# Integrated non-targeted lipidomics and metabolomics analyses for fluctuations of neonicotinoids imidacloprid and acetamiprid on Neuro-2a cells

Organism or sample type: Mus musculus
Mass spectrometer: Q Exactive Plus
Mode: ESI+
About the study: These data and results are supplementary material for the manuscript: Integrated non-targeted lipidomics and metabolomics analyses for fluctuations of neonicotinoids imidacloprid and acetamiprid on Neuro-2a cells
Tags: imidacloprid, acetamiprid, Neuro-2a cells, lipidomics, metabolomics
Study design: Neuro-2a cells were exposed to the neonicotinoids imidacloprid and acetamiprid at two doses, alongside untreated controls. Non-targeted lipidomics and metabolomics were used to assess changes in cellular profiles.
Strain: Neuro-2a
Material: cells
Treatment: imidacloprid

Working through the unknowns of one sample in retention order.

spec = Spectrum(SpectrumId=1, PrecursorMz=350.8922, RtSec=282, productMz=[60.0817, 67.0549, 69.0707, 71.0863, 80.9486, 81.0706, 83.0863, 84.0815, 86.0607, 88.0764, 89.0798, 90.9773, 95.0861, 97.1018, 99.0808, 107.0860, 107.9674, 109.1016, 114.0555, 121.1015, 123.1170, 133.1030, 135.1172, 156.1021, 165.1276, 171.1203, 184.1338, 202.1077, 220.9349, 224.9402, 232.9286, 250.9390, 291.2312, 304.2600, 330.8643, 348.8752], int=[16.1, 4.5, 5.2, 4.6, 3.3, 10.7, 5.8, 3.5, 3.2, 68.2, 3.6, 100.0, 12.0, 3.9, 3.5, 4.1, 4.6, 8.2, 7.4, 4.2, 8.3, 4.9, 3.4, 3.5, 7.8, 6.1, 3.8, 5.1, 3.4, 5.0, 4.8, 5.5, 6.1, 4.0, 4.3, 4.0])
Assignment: Reads as inorganic or metal-containing ion. This scan alone may not settle the call.

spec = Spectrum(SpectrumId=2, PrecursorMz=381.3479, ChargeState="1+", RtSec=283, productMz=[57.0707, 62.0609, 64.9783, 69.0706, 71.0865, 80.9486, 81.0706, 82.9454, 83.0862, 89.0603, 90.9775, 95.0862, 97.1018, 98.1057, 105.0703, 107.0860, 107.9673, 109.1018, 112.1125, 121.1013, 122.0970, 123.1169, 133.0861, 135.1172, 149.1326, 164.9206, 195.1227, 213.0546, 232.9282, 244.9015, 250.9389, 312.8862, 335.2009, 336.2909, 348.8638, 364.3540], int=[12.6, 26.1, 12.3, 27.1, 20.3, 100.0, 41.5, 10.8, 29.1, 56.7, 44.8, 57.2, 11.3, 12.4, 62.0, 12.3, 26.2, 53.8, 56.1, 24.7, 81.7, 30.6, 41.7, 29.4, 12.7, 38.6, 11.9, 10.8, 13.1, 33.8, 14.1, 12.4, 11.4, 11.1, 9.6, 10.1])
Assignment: Losses from the precursor: C2H7N to 336.2909. By mass alone: 149.1326 C11H17+, 135.1172 C10H15+, 122.0970 C8H12N+, 121.1013 C9H13+, 112.1125 C7H14N+, 109.1018 C8H13+, 107.0860 C8H11+, 105.0703 C8H9+, 97.1018 C7H13+, 95.0862 C7H11+, 89.0603 C4H9O2+, 83.0862 C6H11+, 81.0706 C6H9+, 71.0865 C5H11+, 69.0706 C5H9+, 62.0609 C2H8NO+, 57.0707 C4H9+. Possible markers: 89.0603 (polyethylene glycol unit).

spec = Spectrum(SpectrumId=3, PrecursorMz=336.3256, RtSec=284, productMz=[69.0706, 71.0863, 72.0452, 81.0705, 83.0863, 90.9773, 93.0705, 95.0860, 97.1014, 99.0810, 107.0860, 109.1014, 114.0916, 121.1013, 123.1171, 128.1071, 135.1167, 142.1227, 149.1327, 151.1484, 156.1387, 161.1326, 165.1273, 168.1385, 170.1541, 175.1484, 177.1272, 182.1544, 184.1696, 212.1647, 235.1701, 238.2166, 239.2202, 281.1535, 291.2321, 292.2358], int=[5.8, 23.9, 9.3, 11.8, 7.9, 9.5, 5.7, 12.7, 4.7, 33.8, 6.4, 11.3, 9.2, 6.5, 6.2, 10.6, 9.6, 7.4, 6.9, 4.9, 10.0, 5.4, 12.3, 7.4, 4.3, 10.0, 4.2, 10.2, 6.4, 14.8, 5.2, 100.0, 16.4, 4.2, 68.5, 13.8], assignment=["C5H9+", "C5H11+", "C3H6NO+", "C6H9+", "C6H11+", "", "C7H9+", "C7H11+", "C7H13+", "C6H11O+", "C8H11+", "C8H13+", "C6H12NO+", "C9H13+", "", "C7H14NO+", "C10H15+", "C8H16NO+", "C11H17+", "C11H19+", "C9H18NO+", "C12H17+", "C11H17O+", "C10H18NO+", "C10H20NO+", "C13H19+", "C12H17O+", "C11H20NO+", "C11H22NO+", "", "", "C15H28NO+ (loss of C7H14)", "", "", "", ""])
Assignment: Ion C22H42NO+, likely [M+H]+ of C22H41NO; structure open.

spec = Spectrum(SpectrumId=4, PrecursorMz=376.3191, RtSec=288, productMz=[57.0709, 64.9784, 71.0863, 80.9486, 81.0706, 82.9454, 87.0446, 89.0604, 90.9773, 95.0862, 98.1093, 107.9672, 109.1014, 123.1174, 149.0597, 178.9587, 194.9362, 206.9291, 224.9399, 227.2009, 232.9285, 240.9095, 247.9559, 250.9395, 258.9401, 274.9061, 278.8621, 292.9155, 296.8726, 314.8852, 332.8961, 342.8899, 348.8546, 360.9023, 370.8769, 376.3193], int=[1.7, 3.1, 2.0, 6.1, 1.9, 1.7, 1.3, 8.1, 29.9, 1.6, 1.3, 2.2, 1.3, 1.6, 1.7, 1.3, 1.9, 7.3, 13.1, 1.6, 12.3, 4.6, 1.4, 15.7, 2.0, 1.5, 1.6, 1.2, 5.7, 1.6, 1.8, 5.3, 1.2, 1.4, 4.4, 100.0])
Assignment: Ion formula probably C22H43NNaO2+. Another ion of the same compound would help confirm this.

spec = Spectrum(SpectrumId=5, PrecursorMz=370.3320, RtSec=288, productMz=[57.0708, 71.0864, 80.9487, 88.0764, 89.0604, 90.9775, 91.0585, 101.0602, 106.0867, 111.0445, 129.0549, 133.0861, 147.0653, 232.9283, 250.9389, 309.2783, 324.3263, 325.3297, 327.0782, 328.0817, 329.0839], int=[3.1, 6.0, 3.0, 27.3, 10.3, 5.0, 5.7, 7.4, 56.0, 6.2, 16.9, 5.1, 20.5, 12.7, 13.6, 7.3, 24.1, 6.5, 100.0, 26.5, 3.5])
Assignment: Composition C22H44NO3+; not identified further. This scan alone may not settle the call. Much of the strong signal is not assigned to this ion.

spec = Spectrum(SpectrumId=6, PrecursorMz=522.3585, RtSec=291, productMz=[80.9486, 89.0604, 90.9772, 105.0702, 107.9672, 120.0578, 121.0651, 133.0650, 133.0861, 135.0804, 147.0806, 165.0914, 177.0914, 177.1276, 178.0947, 178.1308, 241.1223, 285.1487, 286.1537], int=[7.8, 7.7, 6.9, 3.4, 3.1, 3.8, 15.0, 5.8, 3.3, 3.3, 8.2, 7.1, 83.0, 100.0, 6.6, 9.1, 17.1, 28.2, 3.3], assignment=["", "", "", "", "", "", "C8H9O+", "C9H9O+", "", "", "C10H11O+", "C10H13O2+", "C11H13O2+", "C12H17O+", "", "", "C16H17O2+", "C18H21O3+", ""])
Assignment: Ion C33H48NO4+, likely [M+NH4]+ of C33H44O4; structure open. This scan alone may not settle the call.
Structure candidates for C33H44O4 [M+NH4]+, most likely first: Cc1cc(Cc2cc(C)cc(C(C)(C)C)c2O)c(OCCO)c(Cc2cc(C)cc(C(C)(C)C)c2O)c1 (in silico) (0.15); not listed (0.85)

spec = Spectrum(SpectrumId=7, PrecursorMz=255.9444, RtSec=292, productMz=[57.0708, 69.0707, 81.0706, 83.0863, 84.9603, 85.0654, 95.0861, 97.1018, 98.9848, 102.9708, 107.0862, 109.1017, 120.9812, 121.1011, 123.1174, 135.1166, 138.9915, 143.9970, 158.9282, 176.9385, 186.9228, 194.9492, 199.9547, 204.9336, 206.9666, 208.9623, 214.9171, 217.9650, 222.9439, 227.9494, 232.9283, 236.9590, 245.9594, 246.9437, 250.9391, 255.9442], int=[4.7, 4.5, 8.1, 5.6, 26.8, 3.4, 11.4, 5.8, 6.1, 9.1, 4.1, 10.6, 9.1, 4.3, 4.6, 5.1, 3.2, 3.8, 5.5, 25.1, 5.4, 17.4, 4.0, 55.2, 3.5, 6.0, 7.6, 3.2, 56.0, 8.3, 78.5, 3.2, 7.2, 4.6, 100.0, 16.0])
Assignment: Reads as inorganic or metal-containing ion.

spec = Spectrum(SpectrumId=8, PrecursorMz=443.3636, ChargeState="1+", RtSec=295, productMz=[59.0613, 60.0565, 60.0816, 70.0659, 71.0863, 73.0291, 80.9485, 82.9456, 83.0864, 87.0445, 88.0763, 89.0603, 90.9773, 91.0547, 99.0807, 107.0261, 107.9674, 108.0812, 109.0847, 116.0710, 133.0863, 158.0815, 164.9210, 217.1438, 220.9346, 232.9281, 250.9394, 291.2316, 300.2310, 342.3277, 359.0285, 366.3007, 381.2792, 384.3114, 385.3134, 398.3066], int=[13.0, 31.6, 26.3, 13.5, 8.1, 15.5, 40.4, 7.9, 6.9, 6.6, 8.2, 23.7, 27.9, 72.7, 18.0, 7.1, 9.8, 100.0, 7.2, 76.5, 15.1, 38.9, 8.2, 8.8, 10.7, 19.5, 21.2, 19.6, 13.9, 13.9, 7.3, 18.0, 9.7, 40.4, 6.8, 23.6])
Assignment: Losses from the precursor: C2H7N to 398.3066. By mass alone: 133.0863 C6H13O3+, 116.0710 C5H10NO2+, 108.0812 C7H10N+, 99.0807 C6H11O+, 91.0547 C7H7+, 89.0603 C4H9O2+, 88.0763 C4H10NO+, 87.0445 C4H7O2+, 83.0864 C6H11+, 73.0291 C3H5O2+, 71.0863 C5H11+, 70.0659 C4H8N+, 60.0816 C3H10N+, 59.0613 C2H7N2+. Possible markers: 133.0863 (polyethylene glycol unit), 91.0547 (benzyl or tropylium), 89.0603 (polyethylene glycol unit).
